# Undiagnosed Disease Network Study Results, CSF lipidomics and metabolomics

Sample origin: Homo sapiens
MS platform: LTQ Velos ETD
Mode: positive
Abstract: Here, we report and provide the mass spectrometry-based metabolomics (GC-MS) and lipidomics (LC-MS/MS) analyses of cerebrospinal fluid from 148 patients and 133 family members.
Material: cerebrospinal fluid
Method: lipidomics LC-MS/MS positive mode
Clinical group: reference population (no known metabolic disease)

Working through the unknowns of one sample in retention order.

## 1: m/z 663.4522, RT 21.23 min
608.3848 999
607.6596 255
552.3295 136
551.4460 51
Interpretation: The ion is C42H64O4P+. A better scan would help confirm this. Much of the strong signal is not assigned to this ion.

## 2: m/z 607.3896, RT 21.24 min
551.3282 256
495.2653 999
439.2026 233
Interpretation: C38H56O4P+; most likely C38H55O4P as [M+H]+. No structure assigned. Estimated probability 0.88.
Fragment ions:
  551.3282 = C34H48O4P+ (loss of C4H8)
  495.2653 = C30H40O4P+
  439.2026 = C26H32O4P+
Possible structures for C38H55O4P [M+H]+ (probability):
  CC(C)(C)c1ccc(OP(=O)(Oc2ccc(C(C)(C)C)cc2C(C)(C)C)Oc2ccc(C(C)(C)C)cc2C(C)(C)C)cc1 (in silico): 0.16
  (2-tert-butylphenyl) bis(2,4-ditert-butylphenyl) phosphate, CC(C)(C)c1ccc(OP(=O)(Oc2ccccc2C(C)(C)C)Oc2ccc(C(C)(C)C)cc2C(C)(C)C)c(C(C)(C)C)c1: 0.04
  not listed: 0.80

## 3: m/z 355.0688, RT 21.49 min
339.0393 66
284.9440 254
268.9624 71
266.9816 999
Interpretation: Reads as siloxane background ion. A better scan would help confirm this. Estimated probability 0.93.

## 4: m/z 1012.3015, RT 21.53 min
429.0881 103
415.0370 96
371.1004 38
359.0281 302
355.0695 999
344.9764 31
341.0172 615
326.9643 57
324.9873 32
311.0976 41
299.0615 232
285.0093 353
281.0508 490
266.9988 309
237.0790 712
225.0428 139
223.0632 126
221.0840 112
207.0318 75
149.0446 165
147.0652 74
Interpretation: Small ions: 149.0446 C5H9O5+, 147.0652 C6H11O4+.

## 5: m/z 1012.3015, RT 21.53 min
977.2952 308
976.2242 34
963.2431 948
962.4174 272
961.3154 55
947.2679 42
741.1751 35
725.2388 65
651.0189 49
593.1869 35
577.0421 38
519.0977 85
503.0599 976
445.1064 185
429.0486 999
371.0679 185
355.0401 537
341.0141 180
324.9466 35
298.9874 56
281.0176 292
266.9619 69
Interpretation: Reads as siloxane background ion. A better scan would help confirm this. Estimated probability 0.93.

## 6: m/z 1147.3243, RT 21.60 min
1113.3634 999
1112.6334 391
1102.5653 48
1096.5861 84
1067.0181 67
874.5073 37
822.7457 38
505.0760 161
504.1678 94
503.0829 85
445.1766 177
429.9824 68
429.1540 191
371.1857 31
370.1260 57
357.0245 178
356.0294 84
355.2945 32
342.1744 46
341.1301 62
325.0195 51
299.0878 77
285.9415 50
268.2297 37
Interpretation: Best ion formula, uncertain: C54H60NaO26+. Much of the strong signal is not assigned to this ion.

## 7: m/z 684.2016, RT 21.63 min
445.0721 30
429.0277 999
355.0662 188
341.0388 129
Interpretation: Reads as siloxane background ion. A better scan would help confirm this. Estimated probability 0.93.

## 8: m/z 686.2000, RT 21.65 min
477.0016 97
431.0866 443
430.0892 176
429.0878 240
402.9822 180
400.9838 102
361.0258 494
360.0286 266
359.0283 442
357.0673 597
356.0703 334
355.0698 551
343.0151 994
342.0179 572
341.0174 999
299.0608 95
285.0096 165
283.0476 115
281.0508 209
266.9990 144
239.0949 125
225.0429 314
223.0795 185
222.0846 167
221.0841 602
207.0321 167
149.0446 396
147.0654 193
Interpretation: Small ions: 149.0446 C5H9O5+, 147.0654 C6H11O4+.

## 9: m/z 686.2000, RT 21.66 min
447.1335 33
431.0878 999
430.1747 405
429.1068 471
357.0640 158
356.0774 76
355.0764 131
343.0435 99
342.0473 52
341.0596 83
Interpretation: Reads as siloxane background ion. A better scan would help confirm this. Estimated probability 0.93.

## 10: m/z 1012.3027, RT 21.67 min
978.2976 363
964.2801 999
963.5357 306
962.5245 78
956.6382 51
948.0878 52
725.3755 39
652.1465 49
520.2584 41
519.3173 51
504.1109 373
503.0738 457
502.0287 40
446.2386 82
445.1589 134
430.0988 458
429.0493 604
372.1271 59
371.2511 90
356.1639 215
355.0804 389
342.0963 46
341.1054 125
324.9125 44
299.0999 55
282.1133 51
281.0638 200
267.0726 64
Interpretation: Reads as siloxane background ion. A better scan would help confirm this. Estimated probability 0.93.

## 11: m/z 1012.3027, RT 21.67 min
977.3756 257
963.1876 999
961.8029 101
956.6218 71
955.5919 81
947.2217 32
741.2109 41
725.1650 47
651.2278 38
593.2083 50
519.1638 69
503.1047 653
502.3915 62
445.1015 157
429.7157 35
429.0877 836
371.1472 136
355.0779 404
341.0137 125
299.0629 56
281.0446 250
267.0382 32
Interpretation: Reads as siloxane background ion. A better scan would help confirm this. Estimated probability 0.93.

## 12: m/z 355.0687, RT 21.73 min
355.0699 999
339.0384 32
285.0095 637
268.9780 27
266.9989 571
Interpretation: Reads as siloxane background ion. Estimated probability 0.95.

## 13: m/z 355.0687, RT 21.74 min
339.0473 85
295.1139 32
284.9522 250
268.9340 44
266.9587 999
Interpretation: Reads as inorganic or metal-containing ion. Estimated probability 0.65.

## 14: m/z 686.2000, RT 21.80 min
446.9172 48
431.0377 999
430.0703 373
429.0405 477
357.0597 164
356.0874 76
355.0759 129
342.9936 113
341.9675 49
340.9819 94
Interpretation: Reads as siloxane background ion. A better scan would help confirm this. Estimated probability 0.93.

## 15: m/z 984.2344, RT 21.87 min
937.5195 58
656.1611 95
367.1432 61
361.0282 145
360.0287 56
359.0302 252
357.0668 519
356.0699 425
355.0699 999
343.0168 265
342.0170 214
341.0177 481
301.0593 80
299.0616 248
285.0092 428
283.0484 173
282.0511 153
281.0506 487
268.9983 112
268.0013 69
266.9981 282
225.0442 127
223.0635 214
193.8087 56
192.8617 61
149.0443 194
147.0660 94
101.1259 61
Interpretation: Small ions: 149.0443 C5H9O5+, 147.0660 C7H7N4+.

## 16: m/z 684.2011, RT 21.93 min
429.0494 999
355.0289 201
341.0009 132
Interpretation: Reads as siloxane background ion. A better scan would help confirm this. Estimated probability 0.93.

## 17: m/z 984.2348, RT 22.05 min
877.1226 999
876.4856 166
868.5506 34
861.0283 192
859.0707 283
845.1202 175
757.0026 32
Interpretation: Reads as siloxane background ion. A better scan would help confirm this. Estimated probability 0.93.

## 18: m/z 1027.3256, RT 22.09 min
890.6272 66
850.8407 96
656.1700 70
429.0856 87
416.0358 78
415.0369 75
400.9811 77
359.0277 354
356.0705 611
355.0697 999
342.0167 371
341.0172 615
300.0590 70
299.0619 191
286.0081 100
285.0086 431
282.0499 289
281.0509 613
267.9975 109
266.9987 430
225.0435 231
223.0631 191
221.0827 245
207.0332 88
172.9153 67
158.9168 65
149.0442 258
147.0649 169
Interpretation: Small ions: 149.0442 C5H9O5+, 147.0649 C6H11O4+.

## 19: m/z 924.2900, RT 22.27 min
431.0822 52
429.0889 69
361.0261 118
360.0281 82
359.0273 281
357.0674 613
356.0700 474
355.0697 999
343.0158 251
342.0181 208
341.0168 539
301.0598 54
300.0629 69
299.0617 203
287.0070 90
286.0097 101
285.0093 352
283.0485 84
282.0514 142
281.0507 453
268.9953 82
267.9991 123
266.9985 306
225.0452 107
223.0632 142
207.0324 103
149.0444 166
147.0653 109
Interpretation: Small ions: 149.0444 C5H9O5+, 147.0653 C6H11O4+.
